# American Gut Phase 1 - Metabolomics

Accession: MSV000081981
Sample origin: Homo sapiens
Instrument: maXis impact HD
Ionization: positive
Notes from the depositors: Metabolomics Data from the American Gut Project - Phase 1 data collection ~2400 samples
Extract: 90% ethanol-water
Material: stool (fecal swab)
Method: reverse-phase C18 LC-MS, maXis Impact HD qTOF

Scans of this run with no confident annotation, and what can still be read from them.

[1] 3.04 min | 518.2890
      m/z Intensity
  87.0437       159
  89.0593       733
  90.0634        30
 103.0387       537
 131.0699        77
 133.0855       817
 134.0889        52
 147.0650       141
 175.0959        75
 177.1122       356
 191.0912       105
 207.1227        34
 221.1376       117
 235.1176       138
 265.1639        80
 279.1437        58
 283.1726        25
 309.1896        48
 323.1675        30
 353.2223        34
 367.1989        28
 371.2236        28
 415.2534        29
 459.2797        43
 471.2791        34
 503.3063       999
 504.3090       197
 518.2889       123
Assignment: By mass alone: 147.0650 C6H11O4+, 131.0699 C6H11O3+, 103.0387 C4H7O3+, 89.0593 C4H9O2+, 87.0437 C4H7O2+. Often a marker: 89.0593 (polyethylene glycol unit); isomers are possible.

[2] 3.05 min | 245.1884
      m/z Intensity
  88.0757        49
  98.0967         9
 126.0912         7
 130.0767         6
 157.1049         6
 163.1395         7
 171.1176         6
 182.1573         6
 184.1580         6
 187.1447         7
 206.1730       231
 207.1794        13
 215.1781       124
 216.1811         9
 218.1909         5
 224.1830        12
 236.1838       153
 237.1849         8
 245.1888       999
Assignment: Precursor loses CH2O to 215.1781.

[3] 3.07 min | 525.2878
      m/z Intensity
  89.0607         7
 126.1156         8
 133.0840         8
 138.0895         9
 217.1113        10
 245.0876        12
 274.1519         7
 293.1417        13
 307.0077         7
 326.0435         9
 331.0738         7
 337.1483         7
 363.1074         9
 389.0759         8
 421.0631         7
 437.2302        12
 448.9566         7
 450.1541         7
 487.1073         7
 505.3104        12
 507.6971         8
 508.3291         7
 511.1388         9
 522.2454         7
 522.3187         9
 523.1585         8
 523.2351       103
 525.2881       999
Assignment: The ion is C22H46NaO12+. Another ion of the same compound would help confirm this.

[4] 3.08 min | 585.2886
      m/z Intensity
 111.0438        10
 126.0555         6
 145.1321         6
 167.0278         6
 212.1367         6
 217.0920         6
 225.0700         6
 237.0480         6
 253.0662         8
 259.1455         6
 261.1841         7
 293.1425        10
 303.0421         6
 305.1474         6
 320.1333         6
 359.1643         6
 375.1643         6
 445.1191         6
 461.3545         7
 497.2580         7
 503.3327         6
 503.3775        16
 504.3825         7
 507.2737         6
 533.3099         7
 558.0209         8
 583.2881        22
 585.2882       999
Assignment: Ion formula probably C24H50KO13+. This scan alone may not settle the call.

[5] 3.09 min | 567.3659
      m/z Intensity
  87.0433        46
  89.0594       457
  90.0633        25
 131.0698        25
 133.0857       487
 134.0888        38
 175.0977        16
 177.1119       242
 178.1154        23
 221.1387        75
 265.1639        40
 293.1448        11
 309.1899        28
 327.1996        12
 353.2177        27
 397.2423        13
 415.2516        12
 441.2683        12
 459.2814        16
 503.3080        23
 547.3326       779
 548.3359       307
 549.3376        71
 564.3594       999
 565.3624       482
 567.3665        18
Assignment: By mass alone: 89.0594 C4H9O2+. Often a marker: 89.0594 (polyethylene glycol unit); isomers are possible.

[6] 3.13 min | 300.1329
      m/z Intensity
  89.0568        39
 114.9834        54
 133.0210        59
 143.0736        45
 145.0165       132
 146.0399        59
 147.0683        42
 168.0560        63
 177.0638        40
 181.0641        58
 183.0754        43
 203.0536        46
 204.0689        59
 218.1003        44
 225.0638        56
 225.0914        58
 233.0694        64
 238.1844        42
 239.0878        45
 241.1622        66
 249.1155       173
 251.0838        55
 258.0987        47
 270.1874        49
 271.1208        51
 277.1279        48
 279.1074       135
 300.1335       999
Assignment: Ion formula probably C11H19ClN7O+. This scan alone may not settle the call.

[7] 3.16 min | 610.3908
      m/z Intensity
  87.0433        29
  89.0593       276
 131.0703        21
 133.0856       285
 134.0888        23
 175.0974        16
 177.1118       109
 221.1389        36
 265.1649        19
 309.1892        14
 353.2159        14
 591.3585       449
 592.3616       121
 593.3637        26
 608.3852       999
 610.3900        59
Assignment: By mass alone: 89.0593 C4H9O2+. Often a marker: 89.0593 (polyethylene glycol unit); isomers are possible.

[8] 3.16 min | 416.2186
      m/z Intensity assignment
  83.0841        35
 126.0923        23
 133.0856        17
 138.0910       144 C8H12NO+
 164.0721        20
 168.0684        19
 182.0797        41
 187.0974        20
 200.0709        40 C12H10NO2+
 200.0922        29
 211.0863        23
 212.0928        26
 213.1012        84 C13H13N2O+
 214.1108        32
 227.1199        98
 228.1004        17
 247.1460        31
 255.1144       256
 256.1171        47
 257.0942        30
 260.0909        58 C14H14NO4+
 261.0963        21
 273.1232       999 C15H17N2O3+
 274.1247       150
 277.1180       164 C14H17N2O4+
 278.1256        21
 414.2054       244
 416.2173       585 C22H30N3O5+ precursor
Assignment: Ion formula probably C22H30N3O5+.

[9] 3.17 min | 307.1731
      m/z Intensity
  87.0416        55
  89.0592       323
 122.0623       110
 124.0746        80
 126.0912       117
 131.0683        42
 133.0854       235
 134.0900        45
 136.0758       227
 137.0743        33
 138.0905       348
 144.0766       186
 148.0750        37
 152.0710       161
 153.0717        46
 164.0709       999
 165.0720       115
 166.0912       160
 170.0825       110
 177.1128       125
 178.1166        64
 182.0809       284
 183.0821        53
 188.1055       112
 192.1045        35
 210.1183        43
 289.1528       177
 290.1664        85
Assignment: By mass alone: 152.0710 C8H10NO2+, 144.0766 C5H10N3O2+, 136.0758 C8H10NO+, 126.0912 C7H12NO+, 89.0592 C4H9O2+. Often a marker: 136.0758 (tyrosine immonium), 89.0592 (polyethylene glycol unit); isomers are possible.

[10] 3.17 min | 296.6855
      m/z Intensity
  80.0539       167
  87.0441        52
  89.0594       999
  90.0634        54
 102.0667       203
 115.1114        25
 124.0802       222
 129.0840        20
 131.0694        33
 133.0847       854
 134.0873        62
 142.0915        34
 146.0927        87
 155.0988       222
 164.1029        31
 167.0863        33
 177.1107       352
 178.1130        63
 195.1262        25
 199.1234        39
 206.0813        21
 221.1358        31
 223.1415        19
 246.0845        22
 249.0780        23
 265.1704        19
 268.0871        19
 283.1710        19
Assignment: By mass alone: 89.0594 C4H9O2+, 87.0441 C4H7O2+. Often a marker: 89.0594 (polyethylene glycol unit); isomers are possible.

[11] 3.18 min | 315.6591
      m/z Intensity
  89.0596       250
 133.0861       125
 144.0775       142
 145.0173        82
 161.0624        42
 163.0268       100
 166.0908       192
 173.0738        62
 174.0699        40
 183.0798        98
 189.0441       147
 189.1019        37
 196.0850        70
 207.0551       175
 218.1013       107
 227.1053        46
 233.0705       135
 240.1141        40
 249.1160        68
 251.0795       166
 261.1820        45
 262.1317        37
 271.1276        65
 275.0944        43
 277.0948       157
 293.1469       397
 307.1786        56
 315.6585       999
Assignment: By mass alone: 89.0596 C4H9O2+. Often a marker: 89.0596 (polyethylene glycol unit); isomers are possible.

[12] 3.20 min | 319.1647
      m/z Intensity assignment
  89.0602        21
 103.0363        18
 124.0748        90 C7H10NO+
 150.0909       340 C9H12NO+
 151.0956        43
 164.0712        17 C9H10NO2+
 178.0851        67 C10H12NO2+
 187.1514        20
 194.0790        19
 195.0890       140 C10H13NO3+•
 196.0952        94
 221.1340        20
 227.1481        24
 233.1205        20
 247.1096        21
 249.0685        20
 249.1157        25
 254.1635        19
 273.1469        17
 274.1448        24
 291.1720        32
 292.1146        21
 299.1463        22
 301.1263        30
 301.1591       125
 302.1456        65
 317.2040        33
 319.1652       999 C17H23N2O4+ precursor
Assignment: Ion formula probably C17H23N2O4+. This scan alone may not settle the call.
Ranked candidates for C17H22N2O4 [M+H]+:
  CCc1c(Cc2[nH]c(C(=O)O)c(C)c2CC)[nH]c(C(=O)O)c1C: 11%
  something else: 89%

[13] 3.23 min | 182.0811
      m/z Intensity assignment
  95.0507        12
  97.9668        16
 108.0821        21
 136.0746       664 C8H10NO+ loss of CH2O2
 137.0799        31
 140.0694        16
 159.1450        11
 164.0704       999 C9H10NO2+ loss of H2O
 165.0724        19
 182.0829       128 C9H12NO3+ precursor
Assignment: Ion C9H12NO3+, likely [M+H]+ of C9H11NO3; structure open.
Ranked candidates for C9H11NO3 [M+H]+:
  Tyrosine, NC(Cc1ccc(O)cc1)C(=O)O: 13%
  something else: 87%

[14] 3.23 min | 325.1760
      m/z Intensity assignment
  83.0846        25
  89.0592        63 C4H9O2+
 102.0681        18
 122.0601        17
 126.0912        67 C7H12NO+
 127.0949        13
 133.0859        57
 136.0758       347 C8H10NO+
 137.0803        29
 146.0914        11
 155.0994        20
 164.0708       903 C9H10NO2+
 165.0729        97
 177.1133        39
 182.0813       999 C9H12NO3+
 183.0835        97
 184.0840        12
 221.1407        12
Assignment: Ion formula probably C16H25N2O5+. Another ion of the same compound would help confirm this.

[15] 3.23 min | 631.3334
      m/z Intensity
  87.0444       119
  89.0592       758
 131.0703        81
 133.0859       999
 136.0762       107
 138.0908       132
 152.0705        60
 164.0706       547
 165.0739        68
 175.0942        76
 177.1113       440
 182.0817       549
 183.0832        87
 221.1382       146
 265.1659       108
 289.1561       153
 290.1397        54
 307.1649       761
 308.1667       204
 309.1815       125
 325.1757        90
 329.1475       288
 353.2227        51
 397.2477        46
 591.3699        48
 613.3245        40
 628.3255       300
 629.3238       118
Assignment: By mass alone: 152.0705 C8H10NO2+, 136.0762 C8H10NO+, 131.0703 C6H11O3+, 89.0592 C4H9O2+, 87.0444 C4H7O2+. Often a marker: 89.0592 (polyethylene glycol unit); isomers are possible. Formula candidates: C32H47N4O9+ 0.16.

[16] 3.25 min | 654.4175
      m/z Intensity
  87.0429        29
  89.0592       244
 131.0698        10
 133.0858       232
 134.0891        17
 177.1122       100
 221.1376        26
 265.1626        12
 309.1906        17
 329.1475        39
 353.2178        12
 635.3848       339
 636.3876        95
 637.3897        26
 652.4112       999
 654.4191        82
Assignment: Tentatively HO-PEG14-OH, OCCOCCOCCOCCOCCOCCOCCOCCOCCOCCOCCOCCOCCOCCO (C28H58O15, [M+NH4]+). What was isolated is the M+2 isotope of that ion.

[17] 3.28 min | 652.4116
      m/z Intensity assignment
  87.0442        56 C4H7O2+
  89.0591       334 C4H9O2+ from *CCOCCO
  90.0637        27
 103.0384       141 C4H7O3+
 131.0712        28
 133.0855       335
 134.0887        39
 147.0654        44 C6H11O4+
 175.0982        46 C11H13NO+•
 177.1115       170
 178.1168        29
 191.0925        33
 219.1240        14
 221.1376        27 C10H21O5+ from *CCOCCOCCOCCOCCO
 235.1149        51
 265.1650        37 C12H25O6+ from *CCOCCOCCOCCOCCOCCO
 309.1891        42
 323.1700        14 C14H27O8+
 353.2134        16
 411.2238        13
 499.2768        13
 603.3588        13
 635.3833       322 C28H59O15+ loss of NH3
 636.3870        72
 637.3909        16
 649.3645       220
 650.3651        89
 652.4125       999 C28H62NO15+ precursor
Assignment: [M+NH4]+ of C28H58O15, probably HO-PEG14-OH, OCCOCCOCCOCCOCCOCCOCCOCCOCCOCCOCCOCCOCCOCCO. Likely class: Organooxygen compounds.
Ranked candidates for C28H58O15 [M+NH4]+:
  HO-PEG14-OH, OCCOCCOCCOCCOCCOCCOCCOCCOCCOCCOCCOCCOCCOCCO: 82%
  something else: 18%

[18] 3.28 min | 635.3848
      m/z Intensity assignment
  87.0422        72
  89.0591       467 C4H9O2+
  90.0622        64
 103.0368        68
 117.0893        65
 131.0721       110
 133.0851       513
 147.0607        42
 171.1164        48 C13H15+
 175.0957        67 C8H15O4+
 177.1123       556
 178.1196        74
 182.0769        40
 219.1250        54
 221.1388       145 C10H21O5+
 265.1644        49 C12H25O6+
 266.1712        60
 307.1702        47 C21H23O2+
 309.1929        66
 311.1994        54 C21H27O2+
 327.1987        68
 328.1935        41
 353.2107        71
 397.2486        67
 441.2672        89 C20H41O10+
 485.2905        56
 503.3025        53
 635.3840       999 C28H59O15+ precursor
Assignment: Tentatively HO-PEG14-OH, OCCOCCOCCOCCOCCOCCOCCOCCOCCOCCOCCOCCOCCOCCO (C28H58O15, [M+H]+). Likely class: Organooxygen compounds.
Ranked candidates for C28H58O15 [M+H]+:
  HO-PEG14-OH, OCCOCCOCCOCCOCCOCCOCCOCCOCCOCCOCCOCCOCCOCCO: 65%
  something else: 35%

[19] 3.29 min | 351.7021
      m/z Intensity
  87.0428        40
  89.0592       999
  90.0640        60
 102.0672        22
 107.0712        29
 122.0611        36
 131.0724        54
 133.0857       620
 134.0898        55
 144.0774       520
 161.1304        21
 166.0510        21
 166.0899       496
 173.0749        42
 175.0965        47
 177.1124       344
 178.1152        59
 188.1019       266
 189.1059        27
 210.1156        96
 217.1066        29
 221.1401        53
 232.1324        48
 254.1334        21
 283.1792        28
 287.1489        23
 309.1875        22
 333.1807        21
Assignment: By mass alone: 89.0592 C4H9O2+. Often a marker: 89.0592 (polyethylene glycol unit); isomers are possible.
